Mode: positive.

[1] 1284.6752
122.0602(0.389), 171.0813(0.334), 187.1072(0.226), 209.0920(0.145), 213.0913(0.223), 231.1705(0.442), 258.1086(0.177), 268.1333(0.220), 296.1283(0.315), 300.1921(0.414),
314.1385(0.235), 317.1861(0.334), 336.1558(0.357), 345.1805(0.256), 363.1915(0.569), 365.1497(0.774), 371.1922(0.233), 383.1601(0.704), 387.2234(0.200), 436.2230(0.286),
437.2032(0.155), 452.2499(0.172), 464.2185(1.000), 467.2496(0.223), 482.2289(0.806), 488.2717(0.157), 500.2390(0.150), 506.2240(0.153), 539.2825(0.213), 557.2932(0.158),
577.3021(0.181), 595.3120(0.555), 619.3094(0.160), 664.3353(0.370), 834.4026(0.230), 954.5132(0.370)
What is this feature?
Fragments with one fitting formula: 122.0602 C7H8NO+. Formula: undetermined. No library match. Eluted at 6.1 min.

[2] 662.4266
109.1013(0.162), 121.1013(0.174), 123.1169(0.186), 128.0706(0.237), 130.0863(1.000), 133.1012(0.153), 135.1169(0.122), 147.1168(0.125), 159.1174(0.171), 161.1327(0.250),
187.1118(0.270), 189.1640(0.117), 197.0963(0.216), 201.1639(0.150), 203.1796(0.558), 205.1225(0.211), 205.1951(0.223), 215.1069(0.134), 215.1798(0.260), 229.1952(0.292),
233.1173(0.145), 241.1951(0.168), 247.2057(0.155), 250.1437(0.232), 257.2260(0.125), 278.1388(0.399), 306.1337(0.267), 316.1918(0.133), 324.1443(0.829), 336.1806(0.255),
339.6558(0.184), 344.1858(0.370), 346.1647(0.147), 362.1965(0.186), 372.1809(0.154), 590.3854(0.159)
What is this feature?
Likely formula C37H59NO9 ([M+H]+, ion C37H60NO9+). Eluted at 6.0 min.
Assigned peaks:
109.1013 = C8H13+
121.1013 = C9H13+
123.1169 = C9H15+
128.0706 = C6H10NO2+
130.0863 = C6H12NO2+
133.1012 = C10H13+
135.1169 = C10H15+
147.1168 = C11H15+
159.1174 = C12H15+
161.1327 = C12H17+
187.1118 = C13H15O+
189.1640 = C14H21+
197.0963 = C14H13O+
201.1639 = C15H21+
203.1796 = C15H23+
205.1225 = C13H17O2+
205.1951 = C15H25+
215.1069 = C14H15O2+
215.1798 = C16H23+
229.1952 = C17H25+
233.1173 = C14H17O3+
241.1951 = C18H25+
247.2057 = C17H27O+
250.1437 = C14H20NO3+
257.2260 = C19H29+
278.1388 = C15H20NO4+
306.1337 = C16H20NO5+
316.1918 = C19H26NO3+
324.1443 = C16H22NO6+
336.1806 = C18H26NO5+
344.1858 = C20H26NO4+
346.1647 = C19H24NO5+
362.1965 = C20H28NO5+
372.1809 = C21H26NO5+
590.3854 = C37H52NO5+ (H8O4 lost)

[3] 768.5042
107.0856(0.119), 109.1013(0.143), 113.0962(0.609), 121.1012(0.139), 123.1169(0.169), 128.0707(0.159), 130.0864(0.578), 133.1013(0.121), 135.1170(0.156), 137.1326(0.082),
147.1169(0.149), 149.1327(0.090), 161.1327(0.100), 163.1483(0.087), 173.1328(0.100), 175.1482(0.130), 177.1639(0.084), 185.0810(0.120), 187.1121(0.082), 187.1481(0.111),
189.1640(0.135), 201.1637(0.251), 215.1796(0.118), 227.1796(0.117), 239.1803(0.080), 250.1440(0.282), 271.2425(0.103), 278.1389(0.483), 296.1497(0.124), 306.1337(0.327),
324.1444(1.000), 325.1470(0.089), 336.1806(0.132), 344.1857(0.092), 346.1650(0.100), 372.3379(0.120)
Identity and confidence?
Fragments with one fitting formula: 173.1328 C13H17+, 163.1483 C12H19+, 161.1327 C12H17+, 149.1327 C11H17+, 147.1169 C11H15+, 137.1326 C10H17+, 135.1170 C10H15+, 133.1013 C10H13+, 130.0864 C6H12NO2+, 128.0707 C6H10NO2+, 123.1169 C9H15+, 121.1012 C9H13+, 113.0962 C7H13O+, 109.1013 C8H13+, 107.0856 C8H11+. Formula: undetermined. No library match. Eluted at 5.9 min.

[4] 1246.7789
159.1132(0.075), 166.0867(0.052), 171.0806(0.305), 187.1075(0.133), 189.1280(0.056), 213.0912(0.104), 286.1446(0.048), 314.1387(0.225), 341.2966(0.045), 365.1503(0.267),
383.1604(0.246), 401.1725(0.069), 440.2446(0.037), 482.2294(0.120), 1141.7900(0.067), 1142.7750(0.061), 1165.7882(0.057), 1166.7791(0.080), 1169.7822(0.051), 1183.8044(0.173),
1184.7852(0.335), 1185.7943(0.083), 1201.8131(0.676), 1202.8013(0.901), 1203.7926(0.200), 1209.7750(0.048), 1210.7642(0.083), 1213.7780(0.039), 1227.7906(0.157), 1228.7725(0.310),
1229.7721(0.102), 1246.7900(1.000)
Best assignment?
Fragments with one fitting formula: 166.0867 C9H12NO2+, 159.1132 C7H15N2O2+. Formula: undetermined. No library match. Eluted at 6.0 min.

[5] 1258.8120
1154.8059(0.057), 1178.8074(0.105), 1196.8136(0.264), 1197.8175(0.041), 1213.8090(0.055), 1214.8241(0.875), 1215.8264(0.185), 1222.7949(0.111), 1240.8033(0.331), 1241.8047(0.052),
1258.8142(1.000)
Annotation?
Mass differences fit H2O to 1240.8033, CO2 to 1214.8241. Formula: undetermined. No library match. Eluted at 5.8 min.

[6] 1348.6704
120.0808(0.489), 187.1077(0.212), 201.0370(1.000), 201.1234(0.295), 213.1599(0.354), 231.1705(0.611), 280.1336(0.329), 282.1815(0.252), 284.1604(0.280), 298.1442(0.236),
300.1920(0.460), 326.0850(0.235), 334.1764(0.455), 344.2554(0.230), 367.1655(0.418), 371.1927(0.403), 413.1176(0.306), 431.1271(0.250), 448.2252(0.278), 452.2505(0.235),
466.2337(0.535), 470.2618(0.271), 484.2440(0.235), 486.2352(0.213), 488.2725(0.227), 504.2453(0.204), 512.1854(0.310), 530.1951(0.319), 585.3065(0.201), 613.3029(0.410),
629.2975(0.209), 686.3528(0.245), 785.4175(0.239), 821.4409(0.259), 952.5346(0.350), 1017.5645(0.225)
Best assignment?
Fragments with one fitting formula: 120.0808 C8H10N+. Formula: undetermined. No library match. Eluted at 5.8 min.

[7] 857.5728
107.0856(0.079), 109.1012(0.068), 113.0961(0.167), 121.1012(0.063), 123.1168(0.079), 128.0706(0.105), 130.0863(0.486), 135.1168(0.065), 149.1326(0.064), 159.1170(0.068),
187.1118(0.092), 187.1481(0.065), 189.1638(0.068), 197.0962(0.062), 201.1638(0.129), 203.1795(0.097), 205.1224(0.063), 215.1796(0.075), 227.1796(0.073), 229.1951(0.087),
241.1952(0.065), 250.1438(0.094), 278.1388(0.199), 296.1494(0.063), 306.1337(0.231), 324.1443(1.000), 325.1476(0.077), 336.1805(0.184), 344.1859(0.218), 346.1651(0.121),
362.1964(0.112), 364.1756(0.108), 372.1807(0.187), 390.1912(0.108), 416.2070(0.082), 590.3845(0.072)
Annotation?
Fragments with one fitting formula: 159.1170 C12H15+, 149.1326 C11H17+, 135.1168 C10H15+, 130.0863 C6H12NO2+, 128.0706 C6H10NO2+, 123.1168 C9H15+, 121.1012 C9H13+, 113.0961 C7H13O+, 109.1012 C8H13+, 107.0856 C8H11+. Formula: undetermined. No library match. Eluted at 6.0 min.

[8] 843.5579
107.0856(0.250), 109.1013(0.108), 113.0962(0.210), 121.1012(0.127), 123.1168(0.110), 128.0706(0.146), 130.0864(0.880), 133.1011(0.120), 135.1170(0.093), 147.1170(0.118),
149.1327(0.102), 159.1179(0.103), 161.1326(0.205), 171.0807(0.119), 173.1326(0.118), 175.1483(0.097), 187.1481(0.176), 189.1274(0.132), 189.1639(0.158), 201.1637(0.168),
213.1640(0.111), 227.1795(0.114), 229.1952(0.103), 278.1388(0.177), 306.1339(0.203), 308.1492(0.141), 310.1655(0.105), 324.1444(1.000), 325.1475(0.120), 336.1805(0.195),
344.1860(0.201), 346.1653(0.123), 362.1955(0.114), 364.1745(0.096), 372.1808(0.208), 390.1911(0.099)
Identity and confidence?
Fragments with one fitting formula: 173.1326 C13H17+, 161.1326 C12H17+, 149.1327 C11H17+, 147.1170 C11H15+, 135.1170 C10H15+, 133.1011 C10H13+, 130.0864 C6H12NO2+, 128.0706 C6H10NO2+, 123.1168 C9H15+, 121.1012 C9H13+, 113.0962 C7H13O+, 109.1013 C8H13+, 107.0856 C8H11+. Formula: undetermined. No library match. Eluted at 5.8 min.

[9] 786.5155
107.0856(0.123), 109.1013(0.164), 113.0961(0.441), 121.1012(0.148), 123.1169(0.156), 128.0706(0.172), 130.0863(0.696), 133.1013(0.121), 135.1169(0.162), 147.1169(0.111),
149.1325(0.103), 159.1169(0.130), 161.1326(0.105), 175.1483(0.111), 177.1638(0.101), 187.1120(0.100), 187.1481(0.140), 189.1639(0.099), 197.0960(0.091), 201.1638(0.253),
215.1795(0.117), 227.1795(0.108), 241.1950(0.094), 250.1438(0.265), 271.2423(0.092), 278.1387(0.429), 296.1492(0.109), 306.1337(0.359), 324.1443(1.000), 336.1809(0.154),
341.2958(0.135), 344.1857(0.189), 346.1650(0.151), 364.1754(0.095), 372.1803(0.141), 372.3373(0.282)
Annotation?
Fragments with one fitting formula: 161.1326 C12H17+, 159.1169 C12H15+, 149.1325 C11H17+, 147.1169 C11H15+, 135.1169 C10H15+, 133.1013 C10H13+, 130.0863 C6H12NO2+, 128.0706 C6H10NO2+, 123.1169 C9H15+, 121.1012 C9H13+, 113.0961 C7H13O+, 109.1013 C8H13+, 107.0856 C8H11+. Formula: undetermined. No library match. Eluted at 6.0 min.

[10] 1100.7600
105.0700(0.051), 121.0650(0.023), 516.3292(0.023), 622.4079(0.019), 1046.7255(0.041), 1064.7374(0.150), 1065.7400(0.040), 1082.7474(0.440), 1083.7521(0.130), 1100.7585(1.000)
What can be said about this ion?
Mass differences fit H2O to 1082.7474, 2 H2O to 1064.7374. Fragments with one fitting formula: 121.0650 C8H9O+, 105.0700 C8H9+. Formula: undetermined. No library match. Eluted at 5.9 min.

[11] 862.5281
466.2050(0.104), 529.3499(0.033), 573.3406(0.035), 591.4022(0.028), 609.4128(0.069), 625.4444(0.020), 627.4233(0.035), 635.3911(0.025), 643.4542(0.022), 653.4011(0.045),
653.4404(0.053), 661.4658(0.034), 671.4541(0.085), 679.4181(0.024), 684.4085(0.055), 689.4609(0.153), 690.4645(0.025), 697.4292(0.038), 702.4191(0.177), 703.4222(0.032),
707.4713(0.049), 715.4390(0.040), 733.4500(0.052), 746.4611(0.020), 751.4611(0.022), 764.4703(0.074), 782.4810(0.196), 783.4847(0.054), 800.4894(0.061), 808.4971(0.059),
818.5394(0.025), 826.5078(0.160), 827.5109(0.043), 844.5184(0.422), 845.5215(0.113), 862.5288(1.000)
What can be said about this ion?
Mass differences fit H2O to 844.5184, 2 H2O to 826.5078, 3 H2O to 808.4971. Formula: undetermined. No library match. Eluted at 6.0 min.

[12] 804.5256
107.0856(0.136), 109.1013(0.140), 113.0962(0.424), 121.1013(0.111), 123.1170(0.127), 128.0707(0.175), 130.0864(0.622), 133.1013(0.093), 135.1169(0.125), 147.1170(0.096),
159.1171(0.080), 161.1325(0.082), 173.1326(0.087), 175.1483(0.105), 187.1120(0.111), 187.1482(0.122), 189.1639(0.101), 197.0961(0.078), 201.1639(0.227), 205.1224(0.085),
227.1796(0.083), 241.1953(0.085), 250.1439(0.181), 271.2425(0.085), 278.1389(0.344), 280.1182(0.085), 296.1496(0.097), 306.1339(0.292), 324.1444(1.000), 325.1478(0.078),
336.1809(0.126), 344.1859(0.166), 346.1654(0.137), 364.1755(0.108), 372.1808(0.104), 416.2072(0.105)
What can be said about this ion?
Tentative composition C45H74NO11+. Eluted at 5.9 min.
Assigned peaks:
107.0856 = C8H11+
109.1013 = C8H13+
113.0962 = C7H13O+
121.1013 = C9H13+
123.1170 = C9H15+
128.0707 = C6H10NO2+
130.0864 = C6H12NO2+
133.1013 = C10H13+
135.1169 = C10H15+
147.1170 = C11H15+
159.1171 = C12H15+
161.1325 = C12H17+
173.1326 = C13H17+
175.1483 = C13H19+
187.1120 = C13H15O+
187.1482 = C14H19+
189.1639 = C14H21+
197.0961 = C14H13O+
201.1639 = C15H21+
205.1224 = C13H17O2+
227.1796 = C17H23+
241.1953 = C18H25+
250.1439 = C14H20NO3+
271.2425 = C20H31+
278.1389 = C15H20NO4+
280.1182 = C14H18NO5+
296.1496 = C15H22NO5+
306.1339 = C16H20NO5+
324.1444 = C16H22NO6+
336.1809 = C18H26NO5+
344.1859 = C20H26NO4+
346.1654 = C19H24NO5+
364.1755 = C19H26NO6+
372.1808 = C21H26NO5+
416.2072 = C23H30NO6+

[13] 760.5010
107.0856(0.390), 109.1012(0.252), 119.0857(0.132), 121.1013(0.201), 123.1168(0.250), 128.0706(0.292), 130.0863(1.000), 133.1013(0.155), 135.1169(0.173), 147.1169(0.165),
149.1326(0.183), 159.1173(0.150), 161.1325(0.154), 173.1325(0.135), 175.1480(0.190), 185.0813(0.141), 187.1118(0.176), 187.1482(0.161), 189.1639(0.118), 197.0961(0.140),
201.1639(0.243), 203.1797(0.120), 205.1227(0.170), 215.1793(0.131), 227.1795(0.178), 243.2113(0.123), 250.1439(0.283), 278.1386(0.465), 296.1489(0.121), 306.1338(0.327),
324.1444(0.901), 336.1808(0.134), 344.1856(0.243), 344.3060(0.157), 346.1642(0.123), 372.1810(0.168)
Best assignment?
Likely formula C43H69NO10 ([M+H]+, ion C43H70NO10+). Eluted at 6.0 min.
Assigned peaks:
107.0856 = C8H11+
109.1012 = C8H13+
119.0857 = C9H11+
121.1013 = C9H13+
123.1168 = C9H15+
128.0706 = C6H10NO2+
130.0863 = C6H12NO2+
133.1013 = C10H13+
135.1169 = C10H15+
147.1169 = C11H15+
149.1326 = C11H17+
159.1173 = C12H15+
161.1325 = C12H17+
173.1325 = C13H17+
175.1480 = C13H19+
185.0813 = C9H13O4+
187.1118 = C13H15O+
187.1482 = C14H19+
189.1639 = C14H21+
197.0961 = C14H13O+
201.1639 = C15H21+
203.1797 = C15H23+
205.1227 = C13H17O2+
215.1793 = C16H23+
227.1795 = C17H23+
243.2113 = C18H27+
250.1439 = C14H20NO3+
278.1386 = C15H20NO4+
296.1489 = C15H22NO5+
306.1338 = C16H20NO5+
324.1444 = C16H22NO6+
336.1808 = C18H26NO5+
344.1856 = C20H26NO4+
346.1642 = C19H24NO5+
372.1810 = C21H26NO5+

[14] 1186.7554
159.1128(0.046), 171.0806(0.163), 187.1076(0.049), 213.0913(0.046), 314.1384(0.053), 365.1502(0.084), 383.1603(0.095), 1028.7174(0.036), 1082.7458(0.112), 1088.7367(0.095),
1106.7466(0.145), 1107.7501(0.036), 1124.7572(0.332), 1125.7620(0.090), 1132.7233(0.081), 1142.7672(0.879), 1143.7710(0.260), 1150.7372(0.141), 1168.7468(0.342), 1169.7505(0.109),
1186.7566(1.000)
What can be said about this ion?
Mass differences fit H2O to 1168.7468, CO2 to 1142.7672. Fragments with one fitting formula: 159.1128 C7H15N2O2+. Formula: undetermined. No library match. Eluted at 6.0 min.

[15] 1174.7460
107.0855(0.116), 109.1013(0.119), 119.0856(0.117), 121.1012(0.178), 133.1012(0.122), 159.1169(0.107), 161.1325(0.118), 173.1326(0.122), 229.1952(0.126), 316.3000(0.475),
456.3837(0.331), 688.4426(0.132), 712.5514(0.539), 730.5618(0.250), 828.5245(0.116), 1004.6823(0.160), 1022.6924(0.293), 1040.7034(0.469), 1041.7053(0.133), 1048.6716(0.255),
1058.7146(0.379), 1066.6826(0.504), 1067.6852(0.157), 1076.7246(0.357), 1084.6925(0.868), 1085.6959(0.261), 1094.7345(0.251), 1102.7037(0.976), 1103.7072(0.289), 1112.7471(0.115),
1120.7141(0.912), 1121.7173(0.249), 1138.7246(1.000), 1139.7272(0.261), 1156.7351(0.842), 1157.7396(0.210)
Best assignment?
Mass differences fit H2O to 1156.7351, 2 H2O to 1138.7246, 3 H2O to 1120.7141. Fragments with one fitting formula: 173.1326 C13H17+, 161.1325 C12H17+, 159.1169 C12H15+, 133.1012 C10H13+, 121.1012 C9H13+, 119.0856 C9H11+, 109.1013 C8H13+, 107.0855 C8H11+. Formula: undetermined. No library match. Eluted at 6.0 min.

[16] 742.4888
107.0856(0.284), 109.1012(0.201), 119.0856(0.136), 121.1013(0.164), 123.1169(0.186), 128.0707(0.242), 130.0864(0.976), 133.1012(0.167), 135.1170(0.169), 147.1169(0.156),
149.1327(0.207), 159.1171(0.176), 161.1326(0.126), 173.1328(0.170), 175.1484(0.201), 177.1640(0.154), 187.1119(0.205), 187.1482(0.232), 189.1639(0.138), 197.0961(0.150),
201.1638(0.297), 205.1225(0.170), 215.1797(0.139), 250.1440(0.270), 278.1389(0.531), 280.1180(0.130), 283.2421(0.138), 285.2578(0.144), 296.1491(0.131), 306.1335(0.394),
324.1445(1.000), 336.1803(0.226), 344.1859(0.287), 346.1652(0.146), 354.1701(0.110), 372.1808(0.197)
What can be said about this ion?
Tentative composition C43H68NO9+. This ion alone may not settle the call. Eluted at 6.0 min.
Assigned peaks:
107.0856 = C8H11+
109.1012 = C8H13+
119.0856 = C9H11+
121.1013 = C9H13+
123.1169 = C9H15+
128.0707 = C6H10NO2+
130.0864 = C6H12NO2+
133.1012 = C10H13+
135.1170 = C10H15+
147.1169 = C11H15+
149.1327 = C11H17+
159.1171 = C12H15+
161.1326 = C12H17+
173.1328 = C13H17+
175.1484 = C13H19+
177.1640 = C13H21+
187.1119 = C13H15O+
187.1482 = C14H19+
189.1639 = C14H21+
197.0961 = C14H13O+
201.1638 = C15H21+
205.1225 = C13H17O2+
215.1797 = C16H23+
250.1440 = C14H20NO3+
278.1389 = C15H20NO4+
280.1180 = C14H18NO5+
283.2421 = C21H31+
285.2578 = C21H33+
296.1491 = C15H22NO5+
306.1335 = C16H20NO5+
324.1445 = C16H22NO6+
336.1803 = C18H26NO5+
344.1859 = C20H26NO4+
346.1652 = C19H24NO5+
354.1701 = C21H24NO4+
372.1808 = C21H26NO5+

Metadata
Source: Streptomyces sp.
Acquired on: Q Exactive
Extract: methanol
Material: culture extract
Medium: ISP-2 agar
Time: 14 days
Method: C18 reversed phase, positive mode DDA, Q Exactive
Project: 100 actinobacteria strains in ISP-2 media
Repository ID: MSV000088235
